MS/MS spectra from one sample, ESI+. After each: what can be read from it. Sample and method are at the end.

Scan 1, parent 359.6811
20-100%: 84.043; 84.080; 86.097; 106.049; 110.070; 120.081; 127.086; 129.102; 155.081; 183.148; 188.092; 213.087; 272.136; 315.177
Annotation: Small ions: 106.049 C3H8NO3+, 86.097 C5H12N+, 84.080 C5H10N+. Possible markers: 86.097 (leucine or isoleucine immonium), 84.080 (lysine or pipecolate immonium). It comes off at 2.1 min.

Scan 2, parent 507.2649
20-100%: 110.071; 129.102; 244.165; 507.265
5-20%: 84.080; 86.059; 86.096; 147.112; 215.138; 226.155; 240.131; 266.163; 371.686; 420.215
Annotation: Small ions: 147.112 C6H15N2O2+, 86.096 C5H12N+, 86.059 C4H8NO+, 84.080 C5H10N+. Possible markers: 86.096 (leucine or isoleucine immonium), 84.080 (lysine or pipecolate immonium). It comes off at 2.1 min.

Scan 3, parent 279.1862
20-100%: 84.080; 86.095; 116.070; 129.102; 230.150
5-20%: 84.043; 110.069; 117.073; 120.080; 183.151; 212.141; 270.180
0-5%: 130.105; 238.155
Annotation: Best ion formula, uncertain: C19H23N2+. A better scan would help confirm this. Some main peaks are unassigned, so the spectrum may be mixed. It comes off at 2.1 min.

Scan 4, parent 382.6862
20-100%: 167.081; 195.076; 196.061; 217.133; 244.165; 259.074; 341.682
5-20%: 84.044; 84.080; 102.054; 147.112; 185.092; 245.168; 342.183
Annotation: Small ions: 102.054 C4H8NO2+, 84.080 C5H10N+, 84.044 C4H6NO+. It comes off at 2.2 min.

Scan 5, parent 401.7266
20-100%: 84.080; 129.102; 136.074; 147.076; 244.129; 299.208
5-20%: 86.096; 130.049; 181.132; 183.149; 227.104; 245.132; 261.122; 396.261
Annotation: Small ions: 130.049 C5H8NO3+, 86.096 C5H12N+, 84.080 C5H10N+. Possible markers: 84.080 (lysine or pipecolate immonium). It comes off at 2.2 min.

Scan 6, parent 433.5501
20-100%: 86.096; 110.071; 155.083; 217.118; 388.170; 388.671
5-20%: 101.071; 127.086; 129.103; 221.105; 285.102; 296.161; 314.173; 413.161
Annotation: Small ions: 101.071 C4H9N2O+, 86.096 C5H12N+. Possible markers: 86.096 (leucine or isoleucine immonium). It comes off at 2.2 min.

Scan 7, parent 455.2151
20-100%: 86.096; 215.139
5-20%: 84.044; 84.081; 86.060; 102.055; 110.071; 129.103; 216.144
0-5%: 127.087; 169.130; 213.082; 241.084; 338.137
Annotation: Ion C20H31N4O8+, likely [M+H]+ of C20H30N4O8; structure open. It comes off at 2.2 min.
Assigned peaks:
84.044 C4H6NO+
84.081 C5H10N+
86.060 C4H8NO+
86.096 C5H12N+
102.055 C4H8NO2+
110.071 C5H8N3+
127.087 C6H11N2O+
215.139 C10H19N2O3+
241.084 C15H13O3+

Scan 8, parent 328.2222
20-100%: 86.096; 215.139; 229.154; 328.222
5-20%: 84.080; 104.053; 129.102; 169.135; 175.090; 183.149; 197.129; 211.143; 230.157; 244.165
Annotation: [M+H]+ of C16H29N3O4; a weak lead is Ile-Pro-Val, CCC(C)C(N)C(=O)N1CCCC1C(=O)NC(C(=O)O)C(C)C or something close to it. It comes off at 2.2 min.
Assigned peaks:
84.080 C5H10N+
86.096 C5H12N+
183.149 C10H19N2O+
197.129 C10H17N2O2+
211.143 C11H19N2O2+
215.139 C10H19N2O3+
229.154 C11H21N2O3+ (C5H9NO lost)
244.165 C11H22N3O3+ (C5H8O lost)
328.222 C16H30N3O4+ precursor
Possible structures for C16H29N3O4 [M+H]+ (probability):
CCC(C)C(NC(=O)C1CCCN1C(=O)C(N)C(C)C)C(=O)O, p=0.24
Diprotin B, CC(C)CC(NC(=O)C1CCCN1C(=O)C(N)C(C)C)C(=O)O, p=0.17
Ile-Pro-Val, CCC(C)C(N)C(=O)N1CCCC1C(=O)NC(C(=O)O)C(C)C, p=0.07
not listed, p=0.52

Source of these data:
Organism listed for the study: Homo sapiens
Mass spectrometer: maXis
Strain: Streptococcus salivarius SK126
Method: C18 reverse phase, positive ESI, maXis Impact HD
Setting: aerobic
Extract: SPE, 100% methanol elution
Medium: reinforced clostridial medium
Material: culture supernatant
Dataset: HMP cultures full set
Repository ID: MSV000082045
